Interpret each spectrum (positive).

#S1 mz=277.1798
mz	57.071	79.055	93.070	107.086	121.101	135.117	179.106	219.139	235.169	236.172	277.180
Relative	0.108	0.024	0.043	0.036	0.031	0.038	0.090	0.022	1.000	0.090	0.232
Small ions: 57.071 C4H9+. Eluted at 262 s.

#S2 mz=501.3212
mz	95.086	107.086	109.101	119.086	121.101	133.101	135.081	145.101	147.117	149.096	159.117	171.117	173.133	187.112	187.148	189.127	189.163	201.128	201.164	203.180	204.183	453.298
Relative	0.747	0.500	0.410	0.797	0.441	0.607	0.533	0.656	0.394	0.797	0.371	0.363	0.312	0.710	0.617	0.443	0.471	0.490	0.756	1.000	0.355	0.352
Small ions: 173.133 C13H17+, 171.117 C13H15+, 159.117 C12H15+, 149.096 C10H13O+, 145.101 C11H13+, 135.081 C9H11O+, 119.086 C9H11+, 109.101 C8H13+, 107.086 C8H11+, 95.086 C7H11+. Eluted at 263 s.

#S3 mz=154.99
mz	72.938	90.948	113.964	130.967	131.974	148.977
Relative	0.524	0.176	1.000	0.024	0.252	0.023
Likely inorganic or metal-containing ion. Estimated probability 0.80. Eluted at 263 s.

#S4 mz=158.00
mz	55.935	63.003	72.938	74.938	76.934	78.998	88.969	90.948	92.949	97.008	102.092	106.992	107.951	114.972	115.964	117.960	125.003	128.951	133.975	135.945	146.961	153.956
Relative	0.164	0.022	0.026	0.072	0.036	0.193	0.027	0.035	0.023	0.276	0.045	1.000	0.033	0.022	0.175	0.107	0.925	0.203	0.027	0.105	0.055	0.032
Likely inorganic or metal-containing ion. This scan alone may not settle the call. Estimated probability 0.78. Eluted at 261 s.

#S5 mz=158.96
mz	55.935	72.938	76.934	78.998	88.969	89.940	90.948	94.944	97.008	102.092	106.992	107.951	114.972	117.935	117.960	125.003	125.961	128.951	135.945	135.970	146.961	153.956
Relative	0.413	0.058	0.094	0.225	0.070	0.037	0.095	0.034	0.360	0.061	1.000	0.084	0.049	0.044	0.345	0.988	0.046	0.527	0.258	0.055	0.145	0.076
Reads as calcium adduct ion (CaC4H2NO2Na+). Estimated probability 0.69. Eluted at 263 s.

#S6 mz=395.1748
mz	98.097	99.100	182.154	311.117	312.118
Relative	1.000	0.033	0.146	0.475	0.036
Small ions: 98.097 C6H12N+. Eluted at 265 s.

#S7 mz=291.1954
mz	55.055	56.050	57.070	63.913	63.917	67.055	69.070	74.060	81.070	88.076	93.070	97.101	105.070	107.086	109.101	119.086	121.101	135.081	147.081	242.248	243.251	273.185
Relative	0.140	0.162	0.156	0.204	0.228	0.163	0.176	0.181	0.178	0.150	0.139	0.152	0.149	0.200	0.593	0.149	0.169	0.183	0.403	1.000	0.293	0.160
Small ions: 135.081 C9H11O+, 119.086 C9H11+, 109.101 C8H13+, 107.086 C8H11+, 105.070 C8H9+, 97.101 C7H13+, 93.070 C7H9+, 88.076 C4H10NO+, 81.070 C6H9+, 74.060 C3H8NO+, 69.070 C5H9+, 67.055 C5H7+, 57.070 C4H9+, 56.050 C3H6N+, 55.055 C4H7+. Eluted at 262 s.

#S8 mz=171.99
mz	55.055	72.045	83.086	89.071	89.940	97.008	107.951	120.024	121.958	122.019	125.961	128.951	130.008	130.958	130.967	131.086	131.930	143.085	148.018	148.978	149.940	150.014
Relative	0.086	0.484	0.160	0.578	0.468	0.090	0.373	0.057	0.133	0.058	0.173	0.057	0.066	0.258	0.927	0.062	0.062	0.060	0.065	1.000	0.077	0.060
Likely inorganic or metal-containing ion. Estimated probability 0.80. Eluted at 261 s.

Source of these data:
Source: Euphorbiaceae
Mass spectrometer: Q-Exactive Plus
Preparation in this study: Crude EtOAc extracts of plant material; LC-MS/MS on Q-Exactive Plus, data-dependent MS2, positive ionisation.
Method: Q-Exactive Plus, ddMS2, positive mode
Material: plant crude extract
Extract: ethyl acetate
Setting: New Caledonia
Data set: New Caledonian Euphorbiaceae part2
Repository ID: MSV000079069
